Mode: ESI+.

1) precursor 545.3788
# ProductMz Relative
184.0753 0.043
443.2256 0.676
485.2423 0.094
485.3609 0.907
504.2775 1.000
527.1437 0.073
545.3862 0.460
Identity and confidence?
Best ion formula, uncertain: C31H54NaO6+. A better scan would help confirm this. tR 170 s.

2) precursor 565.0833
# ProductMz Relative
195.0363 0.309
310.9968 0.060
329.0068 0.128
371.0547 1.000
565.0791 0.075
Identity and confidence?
Formula candidates: C16H27N2O16P2+ (score 0.10, explains 95%). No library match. tR 203 s.

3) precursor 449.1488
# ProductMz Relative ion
260.9924 0.039
337.0235 0.490 C11H15O8P2+
393.0875 1.000 C15H23O8P2+ loss of C4H8
449.1502 0.573 C19H31O8P2+ precursor
Identity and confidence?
Best ion formula, uncertain: C19H31O8P2+. A better scan would help confirm this. Estimated probability 0.64. tR 49 s.
Structure candidates for C19H30O8P2 [M+H]+, most likely first: CC(C)(C)c1ccc(OP2(=O)OCC3(COP(=O)(O)OC3)CO2)c(C(C)(C)C)c1: 0.28; none of these: 0.72

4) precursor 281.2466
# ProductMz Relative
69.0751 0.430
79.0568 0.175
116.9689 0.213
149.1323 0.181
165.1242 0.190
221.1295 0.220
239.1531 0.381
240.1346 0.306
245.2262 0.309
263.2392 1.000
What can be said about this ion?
Precursor loses 2 H2O to 245.2262. Fragments with one fitting formula: 149.1323 C11H17+. No formula scored well. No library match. tR 53 s.

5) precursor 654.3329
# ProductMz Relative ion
337.0243 0.058 C11H15O8P2+
393.0864 0.070 C15H23O8P2+
469.1180 0.047 C21H27O8P2+
525.1799 0.176 C25H35O8P2+
581.2422 0.450 C29H43O8P2+ loss of C4H11N
637.3047 1.000 C33H51O8P2+ loss of NH3
638.3762 0.072
654.3307 0.119 C33H54NO8P2+ precursor
Which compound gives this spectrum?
[M+NH4]+ of C33H50O8P2; best candidate, uncertain: CC(C)(C)c1ccc(OP2(=O)OCC3(CO2)COP(=O)(Oc2ccc(C(C)(C)C)cc2C(C)(C)C)OC3)c(C(C)(C)C)c1. Estimated probability 0.63. tR 153 s.
Structure candidates for C33H50O8P2 [M+NH4]+, most likely first: CC(C)(C)c1ccc(OP2(=O)OCC3(CO2)COP(=O)(Oc2ccc(C(C)(C)C)cc2C(C)(C)C)OC3)c(C(C)(C)C)c1: 0.63; none of these: 0.37

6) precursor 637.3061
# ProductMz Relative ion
337.0245 0.156 C11H15O8P2+
393.0865 0.177 C15H23O8P2+
469.1174 0.125 C21H27O8P2+
525.1798 0.413 C25H35O8P2+
581.2421 1.000 C29H43O8P2+ loss of C4H8
635.2871 0.046
637.3047 0.894 C33H51O8P2+ precursor
Best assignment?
Best ion formula, uncertain: C33H51O8P2+. This ion alone may not settle the call. Estimated probability 0.73. tR 153 s.

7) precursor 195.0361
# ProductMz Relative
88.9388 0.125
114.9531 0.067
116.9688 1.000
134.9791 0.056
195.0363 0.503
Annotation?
Likely inorganic or metal-containing ion. Estimated probability 0.80. tR 182 s.

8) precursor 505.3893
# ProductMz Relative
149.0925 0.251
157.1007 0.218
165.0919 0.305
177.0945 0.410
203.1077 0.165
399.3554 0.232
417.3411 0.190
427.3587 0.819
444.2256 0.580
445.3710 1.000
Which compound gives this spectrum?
Precursor loses C2H4O2 to 445.3710. Fragments with one fitting formula: 149.0925 C5H13N2O3+. No formula scored well. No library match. tR 170 s.

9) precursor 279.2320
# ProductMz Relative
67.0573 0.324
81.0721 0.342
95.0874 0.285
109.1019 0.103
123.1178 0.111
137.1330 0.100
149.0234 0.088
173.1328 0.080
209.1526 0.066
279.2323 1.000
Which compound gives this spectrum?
The ion is C18H31O2+. A better scan would help confirm this. tR 41 s.

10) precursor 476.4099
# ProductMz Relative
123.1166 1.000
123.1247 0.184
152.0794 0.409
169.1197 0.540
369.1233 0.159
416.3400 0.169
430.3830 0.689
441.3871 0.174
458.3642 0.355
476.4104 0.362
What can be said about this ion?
Best ion formula, uncertain: C30H54NO3+. tR 183 s.

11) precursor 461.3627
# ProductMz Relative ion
116.9695 0.170
139.0780 0.059
149.1342 0.046
165.0912 0.065 C10H13O2+
173.0961 0.050 C12H13O+
195.0369 0.132
383.3342 0.074 C27H43O+ loss of C2H6O3
415.3549 0.103
443.3524 0.467 C29H47O3+ loss of H2O
461.3664 1.000 C29H49O4+ precursor
Identity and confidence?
Best ion formula, uncertain: C29H49O4+. Estimated probability 0.76. tR 184 s.

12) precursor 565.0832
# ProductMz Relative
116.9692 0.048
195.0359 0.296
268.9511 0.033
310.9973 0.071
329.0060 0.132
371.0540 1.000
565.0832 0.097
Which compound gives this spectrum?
Formula candidates: C16H27N2O16P2+ (score 0.17, explains 89%). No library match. tR 173 s.

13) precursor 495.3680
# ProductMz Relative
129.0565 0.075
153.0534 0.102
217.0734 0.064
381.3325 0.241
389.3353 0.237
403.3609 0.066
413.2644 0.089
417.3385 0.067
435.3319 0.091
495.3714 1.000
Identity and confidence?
No formula scored well. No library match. tR 243 s.

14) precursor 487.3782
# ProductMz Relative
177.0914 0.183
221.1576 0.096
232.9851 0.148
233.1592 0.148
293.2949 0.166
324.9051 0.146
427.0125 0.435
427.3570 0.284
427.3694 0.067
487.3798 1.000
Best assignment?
Best ion formula, uncertain: C31H51O4+. tR 177 s.

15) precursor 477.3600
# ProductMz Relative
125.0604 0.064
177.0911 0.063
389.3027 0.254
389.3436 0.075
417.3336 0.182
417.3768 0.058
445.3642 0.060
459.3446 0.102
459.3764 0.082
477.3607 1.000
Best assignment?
Best ion formula, uncertain: C29H49O5+. A better scan would help confirm this. tR 242 s.

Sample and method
Sample origin: Rattus norvegicus
Run details: method: QTOF positive mode; material: mammary gland fat pad
Project: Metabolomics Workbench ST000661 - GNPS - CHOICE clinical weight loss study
Tags: Metabolomics Workbench, ST000661, MS analysis
Accession: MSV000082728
